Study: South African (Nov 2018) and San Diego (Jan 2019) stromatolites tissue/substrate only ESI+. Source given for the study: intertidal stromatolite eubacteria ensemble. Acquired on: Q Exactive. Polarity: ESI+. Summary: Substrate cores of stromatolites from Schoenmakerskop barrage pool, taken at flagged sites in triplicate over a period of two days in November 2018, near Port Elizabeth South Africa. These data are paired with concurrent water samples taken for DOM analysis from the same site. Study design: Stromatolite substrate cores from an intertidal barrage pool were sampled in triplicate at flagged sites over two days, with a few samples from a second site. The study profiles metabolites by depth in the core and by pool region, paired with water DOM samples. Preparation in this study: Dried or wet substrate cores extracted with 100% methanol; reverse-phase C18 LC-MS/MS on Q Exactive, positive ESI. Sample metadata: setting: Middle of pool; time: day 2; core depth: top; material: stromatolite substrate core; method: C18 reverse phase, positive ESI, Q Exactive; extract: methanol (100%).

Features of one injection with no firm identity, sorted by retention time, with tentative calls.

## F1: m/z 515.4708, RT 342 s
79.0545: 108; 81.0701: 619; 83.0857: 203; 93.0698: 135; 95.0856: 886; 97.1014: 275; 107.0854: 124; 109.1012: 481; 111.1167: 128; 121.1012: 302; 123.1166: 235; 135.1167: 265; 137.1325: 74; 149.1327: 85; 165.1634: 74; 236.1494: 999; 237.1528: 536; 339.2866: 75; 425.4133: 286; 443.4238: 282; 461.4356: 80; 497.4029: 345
C31H63O5+; most likely C31H62O5 as [M+H]+. No structure assigned.
Annotated peaks: m/z 461.4356 C31H57O2+ (3 H2O lost); m/z 443.4238 C31H55O+ (H8O4 lost); m/z 425.4133 C31H53+ (H10O5 lost); m/z 165.1634 C12H21+; m/z 149.1327 C11H17+; m/z 137.1325 C10H17+; m/z 135.1167 C10H15+; m/z 123.1166 C9H15+; m/z 121.1012 C9H13+; m/z 111.1167 C8H15+; m/z 109.1012 C8H13+; m/z 107.0854 C8H11+; m/z 97.1014 C7H13+; m/z 95.0856 C7H11+; m/z 93.0698 C7H9+; m/z 83.0857 C6H11+; m/z 81.0701 C6H9+; m/z 79.0545 C6H7+
Ranked candidates for C31H62O5 [M+H]+: 2-[2,2,3,3-tetrakis(2-hydroxyethyl)cyclohenicosyl]ethanol, OCCC1CCCCCCCCCCCCCCCCCCC(CCO)(CCO)C1(CCO)CCO 0.12; [2,2,3,3-tetrakis(hydroxymethyl)cyclohexacosyl]methanol, OCC1CCCCCCCCCCCCCCCCCCCCCCCC(CO)(CO)C1(CO)CO 0.06; none of these 0.82

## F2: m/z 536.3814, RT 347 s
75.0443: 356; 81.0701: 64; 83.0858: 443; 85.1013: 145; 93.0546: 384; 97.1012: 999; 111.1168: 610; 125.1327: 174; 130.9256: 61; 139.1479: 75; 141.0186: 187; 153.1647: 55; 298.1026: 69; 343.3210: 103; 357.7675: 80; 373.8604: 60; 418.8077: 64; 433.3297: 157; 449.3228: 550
By mass alone: 141.0186 C6H5O4+, 139.1479 C10H19+, 125.1327 C9H17+, 111.1168 C8H15+, 97.1012 C7H13+, 93.0546 C3H9O3+, 85.1013 C6H13+, 83.0858 C6H11+, 81.0701 C6H9+, 75.0443 C3H7O2+.

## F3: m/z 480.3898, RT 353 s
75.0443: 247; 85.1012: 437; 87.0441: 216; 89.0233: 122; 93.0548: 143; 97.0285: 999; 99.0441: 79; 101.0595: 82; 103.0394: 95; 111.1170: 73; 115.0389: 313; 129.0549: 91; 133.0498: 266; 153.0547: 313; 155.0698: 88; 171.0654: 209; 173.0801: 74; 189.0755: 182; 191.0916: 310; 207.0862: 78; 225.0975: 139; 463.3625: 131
[M+NH4]+ of C25H50O7; a weak lead is sacrotride A, CCCCCCC(C)CCCCCCCCCOCC(O)COC1C(O)C(O)C(O)C1O or something close to it.
Annotated peaks: m/z 463.3625 C25H51O7+ (NH3 lost); m/z 225.0975 C8H17O7+; m/z 207.0862 C8H15O6+; m/z 191.0916 C8H15O5+; m/z 189.0755 C8H13O5+; m/z 173.0801 C8H13O4+; m/z 171.0654 C8H11O4+; m/z 155.0698 C8H11O3+; m/z 153.0547 C8H9O3+; m/z 133.0498 C5H9O4+; m/z 129.0549 C6H9O3+; m/z 115.0389 C5H7O3+; m/z 111.1170 C8H15+; m/z 103.0394 C4H7O3+; m/z 101.0595 C5H9O2+; m/z 99.0441 C5H7O2+; m/z 97.0285 C5H5O2+; m/z 93.0548 C3H9O3+; m/z 89.0233 C3H5O3+; m/z 87.0441 C4H7O2+; m/z 85.1012 C6H13+; m/z 75.0443 C3H7O2+
Ranked candidates for C25H50O7 [M+NH4]+: sacrotride A, CCCCCCC(C)CCCCCCCCCOCC(O)COC1C(O)C(O)C(O)C1O 0.39; CC(C)CCCCCCCCCCCCCCOCC(O)COC1C(O)C(O)C(O)C1O 0.09; none of these 0.52

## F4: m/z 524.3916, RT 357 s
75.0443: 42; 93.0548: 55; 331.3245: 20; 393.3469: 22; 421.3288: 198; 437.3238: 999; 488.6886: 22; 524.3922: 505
Tentative composition C28H55NNaO6+. This scan alone may not settle the call.
Annotated peaks: m/z 524.3922 precursor; m/z 437.3238 C24H46NaO5+ (C4H9NO lost); m/z 421.3288 C24H46NaO4+ (C4H9NO2 lost); m/z 93.0548 C3H9O3+; m/z 75.0443 C3H7O2+

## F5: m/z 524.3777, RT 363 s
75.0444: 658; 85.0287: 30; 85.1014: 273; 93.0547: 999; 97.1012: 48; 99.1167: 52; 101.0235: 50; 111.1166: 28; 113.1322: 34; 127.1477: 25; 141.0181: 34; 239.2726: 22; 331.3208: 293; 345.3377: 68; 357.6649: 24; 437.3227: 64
C26H54NO9+; most likely C26H50O9 as [M+NH4]+. No structure assigned.
Annotated peaks: m/z 345.3377 C21H45O3+ (C5H9NO6 lost); m/z 331.3208 C20H43O3+ (C6H11NO6 lost); m/z 101.0235 C4H5O3+; m/z 99.1167 C7H15+; m/z 97.1012 C7H13+; m/z 93.0547 C3H9O3+; m/z 85.1014 C6H13+; m/z 75.0444 C3H7O2+
Ranked candidates for C26H50O9 [M+NH4]+: CCCCCCCCCCCCCCCCCOCC(O)COC1OC(C(=O)O)C(O)C(O)C1O (in silico) 0.07; CC(C)CCCCCCCCCCCCCCOCC(O)COC1OC(C(=O)O)C(O)C(O)C1O (in silico) 0.04; none of these 0.89

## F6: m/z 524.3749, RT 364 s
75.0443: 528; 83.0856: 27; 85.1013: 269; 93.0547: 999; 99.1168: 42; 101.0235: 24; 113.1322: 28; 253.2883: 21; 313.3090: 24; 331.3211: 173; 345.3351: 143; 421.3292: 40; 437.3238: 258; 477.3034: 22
Ranked ion formulas (unconfirmed): C30H54NO4S+ (score 0.32, explains 91%). By mass alone: 93.0547 C3H9O3+, 85.1013 C6H13+, 75.0443 C3H7O2+.

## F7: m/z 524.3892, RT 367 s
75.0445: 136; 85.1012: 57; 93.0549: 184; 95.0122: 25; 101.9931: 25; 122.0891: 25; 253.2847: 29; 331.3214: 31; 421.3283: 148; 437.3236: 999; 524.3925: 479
By mass alone: 93.0549 C3H9O3+, 85.1012 C6H13+, 75.0445 C3H7O2+.

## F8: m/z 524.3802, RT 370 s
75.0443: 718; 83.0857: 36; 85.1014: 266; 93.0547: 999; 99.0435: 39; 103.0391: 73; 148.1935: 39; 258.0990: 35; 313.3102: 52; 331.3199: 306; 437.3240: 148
C26H54NO9+; most likely C26H50O9 as [M+NH4]+. No structure assigned.
Annotated peaks: m/z 331.3199 C20H43O3+ (C6H11NO6 lost); m/z 313.3102 C20H41O2+; m/z 103.0391 C4H7O3+; m/z 93.0547 C3H9O3+; m/z 85.1014 C6H13+; m/z 75.0443 C3H7O2+
Ranked candidates for C26H50O9 [M+NH4]+: CCCCCCCCCCCCCCCCCOCC(O)COC1OC(C(=O)O)C(O)C(O)C1O (in silico) 0.07; CC(C)CCCCCCCCCCCCCCOCC(O)COC1OC(C(=O)O)C(O)C(O)C1O (in silico) 0.04; none of these 0.89

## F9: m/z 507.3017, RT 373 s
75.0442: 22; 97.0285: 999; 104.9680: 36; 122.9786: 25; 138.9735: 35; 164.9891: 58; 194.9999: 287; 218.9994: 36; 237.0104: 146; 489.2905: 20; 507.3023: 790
Ranked ion formulas (unconfirmed): C22H43N4O9+ (score 0.10, explains 80%). By mass alone: 97.0285 C5H5O2+.

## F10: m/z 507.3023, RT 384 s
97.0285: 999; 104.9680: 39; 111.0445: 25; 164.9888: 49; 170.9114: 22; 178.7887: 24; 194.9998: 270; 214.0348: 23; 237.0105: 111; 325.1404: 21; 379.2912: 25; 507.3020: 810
Ranked ion formulas (unconfirmed): C22H43N4O9+ (score 0.26, explains 81%). By mass alone: 97.0285 C5H5O2+.

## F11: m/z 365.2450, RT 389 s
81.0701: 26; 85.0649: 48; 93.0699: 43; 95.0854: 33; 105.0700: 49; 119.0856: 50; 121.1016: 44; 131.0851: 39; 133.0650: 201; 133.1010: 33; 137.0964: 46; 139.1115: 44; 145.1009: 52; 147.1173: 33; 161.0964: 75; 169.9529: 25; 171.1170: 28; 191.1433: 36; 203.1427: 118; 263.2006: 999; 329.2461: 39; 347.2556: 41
Tentative composition C23H34NaO2+. Another ion of the same compound would help confirm this.
Annotated peaks: m/z 263.2006 C17H27O2+ (C6H7Na lost); m/z 203.1427 C14H19O+ (C9H15NaO lost); m/z 161.0964 C11H13O+; m/z 145.1009 C11H13+; m/z 139.1115 C9H15O+; m/z 137.0964 C9H13O+; m/z 133.0650 C9H9O+; m/z 121.1016 C9H13+; m/z 119.0856 C9H11+; m/z 105.0700 C8H9+; m/z 93.0699 C7H9+; m/z 85.0649 C5H9O+

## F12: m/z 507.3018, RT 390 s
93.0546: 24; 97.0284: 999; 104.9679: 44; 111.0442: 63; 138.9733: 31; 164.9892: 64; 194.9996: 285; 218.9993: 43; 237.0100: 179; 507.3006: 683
Ranked ion formulas (unconfirmed): C22H43N4O9+ (score 0.10, explains 88%). By mass alone: 111.0442 C6H7O2+, 97.0284 C5H5O2+.

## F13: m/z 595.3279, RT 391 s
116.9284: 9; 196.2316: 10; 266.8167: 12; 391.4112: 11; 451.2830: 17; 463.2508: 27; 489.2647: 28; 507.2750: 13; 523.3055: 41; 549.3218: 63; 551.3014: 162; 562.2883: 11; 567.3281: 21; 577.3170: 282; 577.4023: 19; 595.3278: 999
C36H43N4O4+; most likely C36H42N4O4 as [M+H]+. No structure assigned. Class: Tetrapyrroles and derivatives.
Annotated peaks: m/z 595.3278 precursor; m/z 577.3170 C36H41N4O3+ (H2O lost); m/z 551.3014 C34H39N4O3+ (C2H4O lost); m/z 549.3218 C35H41N4O2+ (CH2O2 lost); m/z 523.3055 C33H39N4O2+ (C3H4O2 lost); m/z 507.2750 C32H35N4O2+ (C4H8O2 lost); m/z 489.2647 C32H33N4O+ (C4H10O3 lost)
Ranked candidates for C36H42N4O4 [M+H]+: CCCC1=C(C)c2cc3[nH]c(c(C)c4nc(c5c6[nH]c(cc1n2)c(CC)c6C(O)=C5)C(CCC(=O)O)C4C)c(C)c3C(C)O 0.07; CCC1=C(C)c2cc3[nH]c(c(C)c4nc(c5c6[nH]c(cc1n2)c(CC)c6C(=O)C5)C(CCC(=O)OC)C4C)c(C)c3C(C)O 0.03; none of these 0.90

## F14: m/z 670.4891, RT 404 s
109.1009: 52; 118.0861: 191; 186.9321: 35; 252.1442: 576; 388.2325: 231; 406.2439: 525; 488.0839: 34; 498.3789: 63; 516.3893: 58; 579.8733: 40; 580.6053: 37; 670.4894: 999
Ranked ion formulas (unconfirmed): C37H68NO9+ (score 0.74, explains 80%). Assuming C37H68NO9+: fragments: 516.3893 C28H54NO7+, 498.3789 C28H52NO6+, 406.2439 C19H36NO8+, 388.2325 C19H34NO7+, 252.1442 C10H22NO6+, 109.1009 C8H13+.

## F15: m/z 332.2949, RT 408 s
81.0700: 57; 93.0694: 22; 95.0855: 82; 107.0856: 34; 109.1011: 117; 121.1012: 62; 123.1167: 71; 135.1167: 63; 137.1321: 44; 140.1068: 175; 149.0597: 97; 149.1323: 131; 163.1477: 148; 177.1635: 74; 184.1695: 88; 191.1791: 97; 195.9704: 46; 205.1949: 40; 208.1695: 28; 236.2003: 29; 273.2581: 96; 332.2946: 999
C22H38NO+; most likely C22H37NO as [M+H]+. No structure assigned.
Annotated peaks: m/z 332.2946 precursor; m/z 273.2581 C20H33+ (C2H5NO lost); m/z 236.2003 C15H26NO+ (C7H12 lost); m/z 208.1695 C13H22NO+ (C9H16 lost); m/z 205.1949 C15H25+ (C7H13NO lost); m/z 191.1791 C14H23+ (C8H15NO lost); m/z 184.1695 C11H22NO+ (C11H16 lost); m/z 177.1635 C13H21+ (C9H17NO lost); m/z 163.1477 C12H19+ (C10H19NO lost); m/z 149.1323 C11H17+ (C11H21NO lost); m/z 140.1068 C8H14NO+ (C14H24 lost); m/z 137.1321 C10H17+ (C12H21NO lost); m/z 135.1167 C10H15+ (C12H23NO lost); m/z 123.1167 C9H15+; m/z 121.1012 C9H13+; m/z 109.1011 C8H13+; m/z 107.0856 C8H11+; m/z 95.0855 C7H11+; m/z 93.0694 C7H9+; m/z 81.0700 C6H9+
Ranked candidates for C22H37NO [M+H]+: CC(=O)NCC=C(C)CCC=C(C)CCC=C(C)CCC=C(C)C 0.22; none of these 0.78

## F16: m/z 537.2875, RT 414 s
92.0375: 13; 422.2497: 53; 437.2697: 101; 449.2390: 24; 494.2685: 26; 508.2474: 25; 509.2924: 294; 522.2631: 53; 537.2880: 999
C33H37N4O3+; most likely C33H36N4O3 as [M+H]+. No structure assigned. Class: Tetrapyrroles and derivatives.
Annotated peaks: m/z 537.2880 precursor; m/z 522.2631 C32H34N4O3+•; m/z 509.2924 C32H37N4O2+ (CO lost); m/z 437.2697 C29H33N4+ (C4H4O3 lost); m/z 422.2497 C30H32NO+ (C3H5N3O2 lost)
Ranked candidates for C33H36N4O3 [M+H]+: C=Cc1c(C)c2[nH]c1=CC1=NC(=Cc3[nH]c4c(c3C)C(=O)OC(=O)C4C3N=C(C=2)C(C)C3CCC)C(CC)=C1C 0.13; C=Cc1c(C)c2cc3nc(c(C)c4nc(cc5[nH]c(cc1[nH]2)c(C)c5CC)C(C)=C4)C(CCC(=O)OC=O)C3C 0.10; C=Cc1c2[nH]c(c1C)C=C1NC(=C3CC(=O)OC(=O)c4c3[nH]c(c4C)C=c3[nH]c(c(C)c3CC)=C2)C(CC)C1C 0.04; none of these 0.73

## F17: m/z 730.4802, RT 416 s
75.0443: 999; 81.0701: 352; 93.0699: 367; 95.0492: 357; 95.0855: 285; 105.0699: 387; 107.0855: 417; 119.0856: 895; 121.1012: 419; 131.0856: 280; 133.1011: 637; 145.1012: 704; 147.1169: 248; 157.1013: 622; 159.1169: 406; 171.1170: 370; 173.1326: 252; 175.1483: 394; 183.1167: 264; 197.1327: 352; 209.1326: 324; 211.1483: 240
Ranked ion formulas (unconfirmed): C42H69NO7P+ (score 0.33, explains 100%). By mass alone: 173.1326 C13H17+, 171.1170 C13H15+, 159.1169 C12H15+, 157.1013 C12H13+, 147.1169 C11H15+, 145.1012 C11H13+, 133.1011 C10H13+, 131.0856 C10H11+, 121.1012 C9H13+, 119.0856 C9H11+, 107.0855 C8H11+, 105.0699 C8H9+, 95.0855 C7H11+, 95.0492 C6H7O+, 93.0699 C7H9+, 81.0701 C6H9+, 75.0443 C3H7O2+.

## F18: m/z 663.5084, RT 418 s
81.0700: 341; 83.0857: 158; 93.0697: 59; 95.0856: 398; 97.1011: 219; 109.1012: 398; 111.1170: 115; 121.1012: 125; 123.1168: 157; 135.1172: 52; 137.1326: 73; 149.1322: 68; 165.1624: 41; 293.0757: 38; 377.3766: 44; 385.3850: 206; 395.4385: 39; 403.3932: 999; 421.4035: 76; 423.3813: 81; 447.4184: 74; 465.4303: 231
C36H71O10+; most likely C36H70O10 as [M+H]+. No structure assigned.
Annotated peaks: m/z 465.4303 C30H57O3+ (C6H14O7 lost); m/z 421.4035 C28H53O2+; m/z 377.3766 C26H49O+; m/z 149.1322 C11H17+; m/z 137.1326 C10H17+; m/z 135.1172 C10H15+; m/z 123.1168 C9H15+; m/z 121.1012 C9H13+; m/z 111.1170 C8H15+; m/z 109.1012 C8H13+; m/z 97.1011 C7H13+; m/z 95.0856 C7H11+; m/z 93.0697 C7H9+; m/z 83.0857 C6H11+; m/z 81.0700 C6H9+

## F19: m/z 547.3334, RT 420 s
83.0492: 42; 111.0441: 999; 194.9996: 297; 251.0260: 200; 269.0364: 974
Ranked ion formulas (unconfirmed): C35H48O3P+ (score 0.82, explains 94%); C36H48ClO2+ (score 0.17, explains 94%). Top candidate: [M+H]+ of C35H47O3P. By mass alone: 111.0441 C6H7O2+.

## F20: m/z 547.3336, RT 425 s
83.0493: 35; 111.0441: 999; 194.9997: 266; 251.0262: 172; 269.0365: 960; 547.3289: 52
Ranked ion formulas (unconfirmed): C35H48O3P+ (score 0.28, explains 87%). By mass alone: 111.0441 C6H7O2+.

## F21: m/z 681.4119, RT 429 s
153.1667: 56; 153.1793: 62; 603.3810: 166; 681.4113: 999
Tentative composition C42H58NaO6+.
Ranked candidates for C42H58O6 [M+Na]+: Fucoxanthin, CC(=O)OC1CC(C)(C)C(=C=CC(C)=CC=CC(C)=CC=CC=C(C)C=CC=C(C)C(=O)CC23OC2(C)CC(O)CC3(C)C)C(C)(O)C1 0.30; none of these 0.70

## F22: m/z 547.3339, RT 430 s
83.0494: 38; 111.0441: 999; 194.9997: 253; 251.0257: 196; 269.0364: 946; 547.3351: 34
Ranked ion formulas (unconfirmed): C35H48O3P+ (score 0.83, explains 90%). Top candidate: [M+H]+ of C35H47O3P. By mass alone: 111.0441 C6H7O2+.
